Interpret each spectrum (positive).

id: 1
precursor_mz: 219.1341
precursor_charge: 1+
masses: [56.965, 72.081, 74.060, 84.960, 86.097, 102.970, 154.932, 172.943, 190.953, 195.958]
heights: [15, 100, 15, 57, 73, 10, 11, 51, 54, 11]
Ion C9H19N2O4+, likely [M+H]+ of C9H18N2O4; structure open. Elutes at 19 s.

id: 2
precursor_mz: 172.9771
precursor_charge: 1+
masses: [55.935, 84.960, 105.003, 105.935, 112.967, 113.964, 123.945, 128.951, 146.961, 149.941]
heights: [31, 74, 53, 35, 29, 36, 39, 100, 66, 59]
Reads as inorganic or metal-containing ion. Elutes at 19 s.

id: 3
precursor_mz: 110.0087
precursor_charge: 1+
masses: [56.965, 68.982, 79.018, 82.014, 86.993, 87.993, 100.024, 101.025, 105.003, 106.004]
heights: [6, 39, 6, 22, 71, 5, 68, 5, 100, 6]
Probably not a sample metabolite as such: magnesium adduct ion, MgC3H4NO2+. Elutes at 20 s.

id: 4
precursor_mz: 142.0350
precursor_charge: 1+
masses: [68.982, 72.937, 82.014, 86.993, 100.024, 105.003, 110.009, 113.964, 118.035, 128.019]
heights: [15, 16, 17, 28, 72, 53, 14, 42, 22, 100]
Mass differences fit CH4O to 110.009, C2H2O to 100.024, C2H4O2 to 82.014. Elutes at 20 s.

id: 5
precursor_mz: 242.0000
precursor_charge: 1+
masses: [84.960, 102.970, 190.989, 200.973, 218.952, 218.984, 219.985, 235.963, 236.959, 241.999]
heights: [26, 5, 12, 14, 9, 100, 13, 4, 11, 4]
Reads as inorganic or metal-containing ion. Elutes at 20 s.

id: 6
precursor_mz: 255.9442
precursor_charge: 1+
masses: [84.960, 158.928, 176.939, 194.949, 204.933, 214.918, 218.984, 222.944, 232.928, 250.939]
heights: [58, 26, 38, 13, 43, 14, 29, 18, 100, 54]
Reads as inorganic or metal-containing ion. Elutes at 20 s.

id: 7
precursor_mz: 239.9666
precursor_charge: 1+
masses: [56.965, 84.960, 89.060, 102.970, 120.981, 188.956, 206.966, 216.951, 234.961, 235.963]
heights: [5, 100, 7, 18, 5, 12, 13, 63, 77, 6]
Reads as inorganic or metal-containing ion. Elutes at 20 s.

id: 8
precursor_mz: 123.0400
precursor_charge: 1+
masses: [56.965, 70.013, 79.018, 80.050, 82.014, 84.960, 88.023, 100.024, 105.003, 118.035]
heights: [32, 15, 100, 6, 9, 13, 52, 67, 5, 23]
Probably not a sample metabolite as such: magnesium adduct ion, MgC4H7N2O+. A better scan would help confirm this. Elutes at 21 s.

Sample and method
Source given for the study: environmental samples
MS platform: Q Exactive
Preparation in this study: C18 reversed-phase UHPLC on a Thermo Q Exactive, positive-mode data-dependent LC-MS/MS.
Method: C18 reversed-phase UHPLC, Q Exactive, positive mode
Dataset: EMP 500 Metabolomics
Accession: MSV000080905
